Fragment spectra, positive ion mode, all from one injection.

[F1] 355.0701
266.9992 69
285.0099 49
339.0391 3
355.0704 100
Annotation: Reads as siloxane background ion. It comes off at 7.4 min.

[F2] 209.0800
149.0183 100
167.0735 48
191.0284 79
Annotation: Ion C11H13O4+, likely [M+H]+ of C11H12O4; structure open. Much of the strong signal is not assigned to this ion. It comes off at 7.5 min.

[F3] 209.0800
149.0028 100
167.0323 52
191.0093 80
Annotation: Tentative composition C11H13O4+. A better scan would help confirm this. Much of the strong signal is not assigned to this ion. It comes off at 8.0 min.

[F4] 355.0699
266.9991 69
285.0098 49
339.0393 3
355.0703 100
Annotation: Reads as siloxane background ion. It comes off at 8.6 min.

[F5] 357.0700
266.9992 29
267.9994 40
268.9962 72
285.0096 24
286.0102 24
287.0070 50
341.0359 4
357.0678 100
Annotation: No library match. Candidate ion formulas, none certain: C15H12F3N2O5+ (score 0.09, explains 83%). It comes off at 8.7 min.

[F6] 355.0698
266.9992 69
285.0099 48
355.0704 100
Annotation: Reads as siloxane background ion. It comes off at 8.8 min.

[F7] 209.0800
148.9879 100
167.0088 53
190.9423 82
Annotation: Tentative composition C11H13O4+. Much of the strong signal is not assigned to this ion. It comes off at 8.8 min.

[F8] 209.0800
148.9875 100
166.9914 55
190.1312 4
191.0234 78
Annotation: Tentative composition C11H13O4+. A better scan would help confirm this. Much of the strong signal is not assigned to this ion. It comes off at 9.0 min.

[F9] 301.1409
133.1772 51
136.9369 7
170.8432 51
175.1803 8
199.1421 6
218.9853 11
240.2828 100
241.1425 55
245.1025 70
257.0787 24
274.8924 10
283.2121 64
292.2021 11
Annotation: Tentative composition C16H22NaO4+. A better scan would help confirm this. It comes off at 9.2 min.

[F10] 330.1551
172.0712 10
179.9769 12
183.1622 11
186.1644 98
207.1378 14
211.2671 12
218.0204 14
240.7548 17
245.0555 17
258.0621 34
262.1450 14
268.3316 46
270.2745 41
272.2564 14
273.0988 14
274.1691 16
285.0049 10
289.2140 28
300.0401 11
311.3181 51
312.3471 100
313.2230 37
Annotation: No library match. No confident formula. It comes off at 9.2 min.

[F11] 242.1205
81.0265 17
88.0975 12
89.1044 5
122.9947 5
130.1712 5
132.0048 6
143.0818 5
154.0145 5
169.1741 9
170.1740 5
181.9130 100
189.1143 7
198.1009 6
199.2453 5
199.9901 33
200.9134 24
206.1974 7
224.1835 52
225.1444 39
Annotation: Tentative composition C12H20NO2S+. A better scan would help confirm this. Much of the strong signal is not assigned to this ion. It comes off at 9.3 min.

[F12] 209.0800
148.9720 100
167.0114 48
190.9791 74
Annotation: Tentative composition C11H13O4+. A better scan would help confirm this. Much of the strong signal is not assigned to this ion. It comes off at 9.4 min.

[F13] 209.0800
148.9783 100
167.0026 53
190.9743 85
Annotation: Tentative composition C11H13O4+. A better scan would help confirm this. Much of the strong signal is not assigned to this ion. It comes off at 9.6 min.

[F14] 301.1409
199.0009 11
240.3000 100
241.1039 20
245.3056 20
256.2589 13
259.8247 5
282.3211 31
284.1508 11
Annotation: Tentative composition C16H22NaO4+. A better scan would help confirm this. It comes off at 9.8 min.

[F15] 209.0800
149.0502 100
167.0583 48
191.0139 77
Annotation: Tentative composition C11H13O4+. A better scan would help confirm this. Much of the strong signal is not assigned to this ion. It comes off at 9.8 min.

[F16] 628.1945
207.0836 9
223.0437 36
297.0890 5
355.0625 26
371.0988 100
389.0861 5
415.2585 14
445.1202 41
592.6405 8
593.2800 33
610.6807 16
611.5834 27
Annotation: Reads as siloxane background ion. A better scan would help confirm this. It comes off at 10.1 min.

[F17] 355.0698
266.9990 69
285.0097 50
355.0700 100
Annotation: Reads as siloxane background ion. It comes off at 10.1 min.

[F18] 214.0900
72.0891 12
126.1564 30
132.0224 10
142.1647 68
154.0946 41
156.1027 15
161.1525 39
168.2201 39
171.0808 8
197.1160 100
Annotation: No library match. No confident formula. Low-mass fragments fit 156.1027 C8H14NO2+. It comes off at 10.5 min.

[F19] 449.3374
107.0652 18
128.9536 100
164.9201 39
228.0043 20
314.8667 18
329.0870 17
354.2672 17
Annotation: Tentative composition C26H45N2O4+. A better scan would help confirm this. It comes off at 10.7 min.

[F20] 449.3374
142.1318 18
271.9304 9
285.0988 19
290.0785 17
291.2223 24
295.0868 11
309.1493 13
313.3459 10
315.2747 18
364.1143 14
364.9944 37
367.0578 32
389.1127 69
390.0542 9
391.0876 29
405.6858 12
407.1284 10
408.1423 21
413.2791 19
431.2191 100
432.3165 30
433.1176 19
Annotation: Tentative composition C26H45N2O4+. Much of the strong signal is not assigned to this ion. It comes off at 10.7 min.

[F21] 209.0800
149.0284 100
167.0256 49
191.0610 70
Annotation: Tentative composition C11H13O4+. A better scan would help confirm this. Much of the strong signal is not assigned to this ion. It comes off at 10.8 min.

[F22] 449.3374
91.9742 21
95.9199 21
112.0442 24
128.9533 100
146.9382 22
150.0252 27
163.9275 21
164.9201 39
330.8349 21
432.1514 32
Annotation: Tentative composition C26H45N2O4+. A better scan would help confirm this. It comes off at 10.9 min.

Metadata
MS platform: LTQ Velos ETD
Sample: method: LC-MS/MS lipidomics, positive mode; run type: blank
Data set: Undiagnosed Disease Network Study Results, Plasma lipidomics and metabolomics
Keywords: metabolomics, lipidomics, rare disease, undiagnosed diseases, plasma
